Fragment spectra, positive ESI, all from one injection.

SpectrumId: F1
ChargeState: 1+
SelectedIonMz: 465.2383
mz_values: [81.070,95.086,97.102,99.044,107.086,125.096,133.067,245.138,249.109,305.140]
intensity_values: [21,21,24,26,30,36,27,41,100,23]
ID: Low-mass fragments fit 107.086 C8H11+, 97.102 C7H13+, 95.086 C7H11+, 81.070 C6H9+. Elutes at 4.1 min.

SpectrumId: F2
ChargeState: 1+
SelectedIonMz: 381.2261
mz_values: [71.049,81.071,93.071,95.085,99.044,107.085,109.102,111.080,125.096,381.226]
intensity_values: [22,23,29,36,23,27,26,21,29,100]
annotation: ["C4H7O+","C6H9+","C7H9+","C7H11+","C5H7O2+","C8H11+","C8H13+","C7H11O+",null,"C21H33O6+ (precursor)"]
ID: Tentative composition C21H33O6+. Elutes at 4.1 min.

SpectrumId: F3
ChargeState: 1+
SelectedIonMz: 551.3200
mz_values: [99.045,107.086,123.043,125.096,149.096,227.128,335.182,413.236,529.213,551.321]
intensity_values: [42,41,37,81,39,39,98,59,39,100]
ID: Low-mass fragments fit 107.086 C8H11+, 99.045 C5H7O2+. Elutes at 4.1 min.

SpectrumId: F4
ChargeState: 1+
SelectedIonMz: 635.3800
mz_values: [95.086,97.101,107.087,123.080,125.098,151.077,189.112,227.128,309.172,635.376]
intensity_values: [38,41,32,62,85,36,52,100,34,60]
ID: Low-mass fragments fit 107.087 C8H11+, 97.101 C7H13+, 95.086 C7H11+. Elutes at 4.1 min.

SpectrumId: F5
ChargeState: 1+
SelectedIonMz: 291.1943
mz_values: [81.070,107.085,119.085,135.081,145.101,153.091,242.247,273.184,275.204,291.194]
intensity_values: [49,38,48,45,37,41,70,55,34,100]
annotation: ["C6H9+","C8H11+","C9H11+","C9H11O+","C11H13+","C9H13O2+",null,"C18H25O2+ (loss of H2O)",null,"C18H27O3+ (precursor)"]
ID: Ion formula C18H27O3+; adduct and structure open. Elutes at 4.2 min.

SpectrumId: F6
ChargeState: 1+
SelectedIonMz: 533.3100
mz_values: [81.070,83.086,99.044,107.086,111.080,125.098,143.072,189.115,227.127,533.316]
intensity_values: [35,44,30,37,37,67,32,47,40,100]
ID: Low-mass fragments fit 107.086 C8H11+, 83.086 C6H11+, 81.070 C6H9+. Elutes at 4.2 min.

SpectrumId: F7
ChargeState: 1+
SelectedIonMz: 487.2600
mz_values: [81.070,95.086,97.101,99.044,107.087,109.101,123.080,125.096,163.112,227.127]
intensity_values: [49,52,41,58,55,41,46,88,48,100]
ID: Low-mass fragments fit 109.101 C8H13+, 107.087 C8H11+, 97.101 C7H13+, 95.086 C7H11+, 81.070 C6H9+. Elutes at 4.2 min.

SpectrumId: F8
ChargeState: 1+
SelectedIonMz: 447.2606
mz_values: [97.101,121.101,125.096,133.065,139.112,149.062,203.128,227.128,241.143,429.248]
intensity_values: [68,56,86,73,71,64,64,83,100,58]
annotation: ["C7H13+",null,null,"C9H9O+","C9H15O+",null,"C10H19O4+","C12H19O4+","C13H21O4+","C22H37O8+ (loss of H2O)"]
ID: Tentative composition C22H39O9+. Elutes at 4.2 min.

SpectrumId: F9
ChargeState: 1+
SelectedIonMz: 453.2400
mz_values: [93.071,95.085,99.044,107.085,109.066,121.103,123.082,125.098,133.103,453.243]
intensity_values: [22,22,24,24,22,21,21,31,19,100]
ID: Low-mass fragments fit 109.066 C7H9O+, 107.085 C8H11+, 95.085 C7H11+, 93.071 C7H9+. Elutes at 4.2 min.

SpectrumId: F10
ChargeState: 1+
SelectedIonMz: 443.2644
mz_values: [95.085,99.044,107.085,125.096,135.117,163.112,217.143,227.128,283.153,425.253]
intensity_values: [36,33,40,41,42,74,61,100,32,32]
annotation: ["C7H11+","C5H7O2+","C8H11+",null,"C10H15+","C11H15O+","C11H21O4+","C12H19O4+","C15H23O5+","C23H37O7+ (loss of H2O)"]
ID: Tentative composition C23H39O8+. Another ion of the same compound would help confirm this. Elutes at 4.2 min.

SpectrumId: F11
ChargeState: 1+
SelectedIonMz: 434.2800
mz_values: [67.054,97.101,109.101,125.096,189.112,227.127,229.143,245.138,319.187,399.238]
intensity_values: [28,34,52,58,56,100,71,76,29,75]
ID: Low-mass fragments fit 109.101 C8H13+, 97.101 C7H13+, 67.054 C5H7+. Elutes at 4.2 min.

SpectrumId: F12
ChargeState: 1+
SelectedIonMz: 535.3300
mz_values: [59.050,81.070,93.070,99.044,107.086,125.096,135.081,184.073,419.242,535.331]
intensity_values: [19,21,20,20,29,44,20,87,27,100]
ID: Low-mass fragments fit 107.086 C8H11+, 93.070 C7H9+, 81.070 C6H9+, 59.050 C3H7O+. Elutes at 4.2 min.

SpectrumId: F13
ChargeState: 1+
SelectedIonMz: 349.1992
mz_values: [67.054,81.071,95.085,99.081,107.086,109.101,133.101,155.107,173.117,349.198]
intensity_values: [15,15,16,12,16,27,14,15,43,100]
annotation: ["C5H7+","C6H9+","C7H11+","C6H11O+","C8H11+","C8H13+","C10H13+","C9H15O2+","C9H17O3+","C18H30NaO5+ (precursor)"]
ID: Tentative composition C18H30NaO5+. Elutes at 4.2 min.

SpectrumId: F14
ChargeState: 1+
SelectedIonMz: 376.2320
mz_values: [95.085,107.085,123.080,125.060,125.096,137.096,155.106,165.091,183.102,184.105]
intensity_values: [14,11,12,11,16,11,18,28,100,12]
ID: Low-mass fragments fit 107.085 C8H11+. Tentative formulas, best first: C18H34NO7+ (91% of fragment height). Elutes at 4.2 min.

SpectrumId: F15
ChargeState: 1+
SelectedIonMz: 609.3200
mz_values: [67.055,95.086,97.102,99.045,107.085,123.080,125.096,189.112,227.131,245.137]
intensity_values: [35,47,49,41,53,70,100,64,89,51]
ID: Low-mass fragments fit 107.085 C8H11+, 99.045 C5H7O2+, 97.102 C7H13+, 95.086 C7H11+, 67.055 C5H7+. Elutes at 4.2 min.

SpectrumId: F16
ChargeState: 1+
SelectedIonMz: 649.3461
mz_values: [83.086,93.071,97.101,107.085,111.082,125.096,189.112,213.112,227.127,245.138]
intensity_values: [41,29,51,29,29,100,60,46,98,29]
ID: Low-mass fragments fit 111.082 C7H11O+, 107.085 C8H11+, 97.101 C7H13+, 93.071 C7H9+, 83.086 C6H11+. Elutes at 4.2 min.

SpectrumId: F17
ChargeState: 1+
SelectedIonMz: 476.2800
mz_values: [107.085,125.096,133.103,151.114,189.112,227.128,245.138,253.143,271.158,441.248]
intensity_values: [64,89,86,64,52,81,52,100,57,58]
annotation: ["C8H11+",null,null,null,"C9H17O4+","C12H19O4+","C12H21O5+","C14H21O4+",null,"C23H37O8+ (loss of H2O + NH3)"]
ID: Ion formula C23H42NO9+; adduct and structure open. A better scan would help confirm this. Elutes at 4.2 min.

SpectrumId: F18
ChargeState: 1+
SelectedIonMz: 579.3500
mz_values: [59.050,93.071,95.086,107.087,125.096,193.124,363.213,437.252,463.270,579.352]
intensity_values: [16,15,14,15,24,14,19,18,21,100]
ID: Low-mass fragments fit 107.087 C8H11+, 95.086 C7H11+, 93.071 C7H9+, 59.050 C3H7O+. Elutes at 4.2 min.

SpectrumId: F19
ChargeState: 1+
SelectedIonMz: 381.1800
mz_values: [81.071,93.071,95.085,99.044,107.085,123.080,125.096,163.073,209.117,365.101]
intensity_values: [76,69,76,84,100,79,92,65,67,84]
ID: Low-mass fragments fit 107.085 C8H11+, 95.085 C7H11+, 93.071 C7H9+, 81.071 C6H9+. Tentative formulas, best first: C22H25N2O4+ (85% of fragment height). Elutes at 4.2 min.

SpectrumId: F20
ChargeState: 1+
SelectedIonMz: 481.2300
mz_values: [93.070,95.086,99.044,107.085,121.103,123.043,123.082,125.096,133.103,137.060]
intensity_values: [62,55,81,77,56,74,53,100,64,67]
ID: Low-mass fragments fit 107.085 C8H11+, 95.086 C7H11+, 93.070 C7H9+. Elutes at 4.2 min.

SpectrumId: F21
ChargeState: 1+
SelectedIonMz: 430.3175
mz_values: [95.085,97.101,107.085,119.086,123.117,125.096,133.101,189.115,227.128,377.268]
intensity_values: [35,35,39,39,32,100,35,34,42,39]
annotation: ["C7H11+","C7H13+","C8H11+","C9H11+","C9H15+",null,"C10H13+",null,"C12H19O4+","C23H37O4+ (loss of 2 H2O + NH3)"]
ID: Tentative composition C23H44NO6+. A better scan would help confirm this. Elutes at 4.2 min.

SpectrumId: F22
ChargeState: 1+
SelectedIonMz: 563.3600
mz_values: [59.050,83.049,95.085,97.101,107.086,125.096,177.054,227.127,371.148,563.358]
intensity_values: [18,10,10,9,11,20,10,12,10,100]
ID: Low-mass fragments fit 107.086 C8H11+, 97.101 C7H13+, 95.085 C7H11+, 59.050 C3H7O+. Tentative formulas, best first: C32H51O8+ (90% of fragment height). Elutes at 4.3 min.

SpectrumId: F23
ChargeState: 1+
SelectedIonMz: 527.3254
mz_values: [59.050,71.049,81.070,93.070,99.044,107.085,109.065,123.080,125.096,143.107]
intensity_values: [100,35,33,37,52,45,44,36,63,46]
annotation: ["C3H7O+","C4H7O+","C6H9+","C7H9+","C5H7O2+","C8H11+","C7H9O+",null,null,"C8H15O2+"]
ID: Ion C28H47O9+, likely [M+H]+ of C28H46O9; structure open. Elutes at 4.3 min.

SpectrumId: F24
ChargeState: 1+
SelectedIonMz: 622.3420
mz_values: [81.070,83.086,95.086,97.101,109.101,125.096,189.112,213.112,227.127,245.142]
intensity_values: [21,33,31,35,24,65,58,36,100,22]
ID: Low-mass fragments fit 109.101 C8H13+, 97.101 C7H13+, 95.086 C7H11+, 83.086 C6H11+, 81.070 C6H9+. Elutes at 4.3 min.

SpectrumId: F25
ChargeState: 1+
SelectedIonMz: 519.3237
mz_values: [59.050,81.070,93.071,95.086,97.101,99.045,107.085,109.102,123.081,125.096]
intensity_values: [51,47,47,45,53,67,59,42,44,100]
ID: Low-mass fragments fit 109.102 C8H13+, 107.085 C8H11+, 99.045 C5H7O2+, 97.101 C7H13+, 95.086 C7H11+, 93.071 C7H9+, 81.070 C6H9+, 59.050 C3H7O+. Tentative formulas, best first: C29H47N2O4S+ (96% of fragment height). Elutes at 4.3 min.

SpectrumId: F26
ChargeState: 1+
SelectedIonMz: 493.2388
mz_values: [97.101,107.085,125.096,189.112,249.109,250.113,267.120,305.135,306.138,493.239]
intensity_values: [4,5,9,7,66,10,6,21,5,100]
annotation: ["C7H13+","C8H11+",null,"C9H17O4+","C12H18NaO4+",null,"C12H20NaO5+","C15H22NaO5+",null,"C24H38NaO9+ (precursor)"]
ID: Ion C24H38NaO9+, likely [M+Na]+ of C24H38O9; structure open. Elutes at 4.3 min.

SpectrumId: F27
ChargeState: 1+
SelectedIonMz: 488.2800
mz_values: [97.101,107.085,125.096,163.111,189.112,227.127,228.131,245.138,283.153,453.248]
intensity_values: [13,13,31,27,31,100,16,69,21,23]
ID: Low-mass fragments fit 107.085 C8H11+, 97.101 C7H13+. Elutes at 4.3 min.

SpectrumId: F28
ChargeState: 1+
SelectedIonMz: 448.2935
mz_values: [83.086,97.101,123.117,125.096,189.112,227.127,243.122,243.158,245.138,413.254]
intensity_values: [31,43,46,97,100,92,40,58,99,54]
annotation: ["C6H11+","C7H13+","C9H15+",null,"C9H17O4+","C12H19O4+","C12H19O5+","C13H23O4+","C12H21O5+","C22H37O7+ (loss of H2O + NH3)"]
ID: Tentative composition C22H42NO8+. Elutes at 4.3 min.

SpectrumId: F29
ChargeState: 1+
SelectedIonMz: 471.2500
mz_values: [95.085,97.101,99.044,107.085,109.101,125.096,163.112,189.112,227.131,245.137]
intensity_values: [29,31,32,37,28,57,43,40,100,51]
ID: Low-mass fragments fit 109.101 C8H13+, 107.085 C8H11+, 97.101 C7H13+, 95.085 C7H11+. Elutes at 4.3 min.

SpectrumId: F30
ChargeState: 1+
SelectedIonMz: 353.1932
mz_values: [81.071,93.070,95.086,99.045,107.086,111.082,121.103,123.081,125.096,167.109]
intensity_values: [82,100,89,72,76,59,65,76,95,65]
annotation: ["C6H9+","C7H9+","C7H11+","C5H7O2+","C8H11+","C7H11O+",null,null,null,null]
ID: Ion C19H29O6+, likely [M+H]+ of C19H28O6; structure open. A better scan would help confirm this. Elutes at 4.3 min.

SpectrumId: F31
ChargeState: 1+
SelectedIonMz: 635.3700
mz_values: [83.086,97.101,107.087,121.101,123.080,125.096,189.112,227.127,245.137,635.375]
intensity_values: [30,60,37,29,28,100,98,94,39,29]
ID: Low-mass fragments fit 107.087 C8H11+, 97.101 C7H13+, 83.086 C6H11+. Tentative formulas, best first: C35H56O8P+ (100% of fragment height). Elutes at 4.3 min.

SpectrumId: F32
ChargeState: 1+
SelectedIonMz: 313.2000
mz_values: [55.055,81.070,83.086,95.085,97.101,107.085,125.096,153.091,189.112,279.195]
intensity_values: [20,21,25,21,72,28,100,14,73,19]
annotation: ["C4H7+","C6H9+","C6H11+","C7H11+","C7H13+","C8H11+",null,"C9H13O2+","C9H17O4+",null]
ID: Tentative composition C17H29O5+. Elutes at 4.3 min.

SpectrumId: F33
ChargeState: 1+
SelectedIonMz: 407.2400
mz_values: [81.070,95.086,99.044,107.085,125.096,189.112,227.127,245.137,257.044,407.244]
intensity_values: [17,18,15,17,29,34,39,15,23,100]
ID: Low-mass fragments fit 107.085 C8H11+, 95.086 C7H11+, 81.070 C6H9+. Tentative formulas, best first: C23H35O6+ (94% of fragment height). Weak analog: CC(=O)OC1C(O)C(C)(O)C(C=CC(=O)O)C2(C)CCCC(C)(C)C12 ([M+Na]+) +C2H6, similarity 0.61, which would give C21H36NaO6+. Elutes at 4.3 min.

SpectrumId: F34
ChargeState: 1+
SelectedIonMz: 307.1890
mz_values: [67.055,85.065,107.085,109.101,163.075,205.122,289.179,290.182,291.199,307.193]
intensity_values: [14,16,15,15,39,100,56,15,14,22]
annotation: ["C5H7+","C5H9O+","C8H11+","C8H13+","C10H11O2+","C13H17O2+","C18H25O3+ (loss of H2O)",null,null,"C18H27O4+ (precursor)"]
ID: Tentatively the lipid FA 18:5;O2 (C18H26O4, [M+H]+). Elutes at 4.3 min.

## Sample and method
Sample origin: Homo sapiens
Mass spectrometer: Q Exactive
Preparation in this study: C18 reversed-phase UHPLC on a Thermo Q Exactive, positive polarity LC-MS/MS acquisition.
Material: feces
Method: C18 RP-UHPLC, positive mode, Q Exactive
Study: ONR HumanStudy
MassIVE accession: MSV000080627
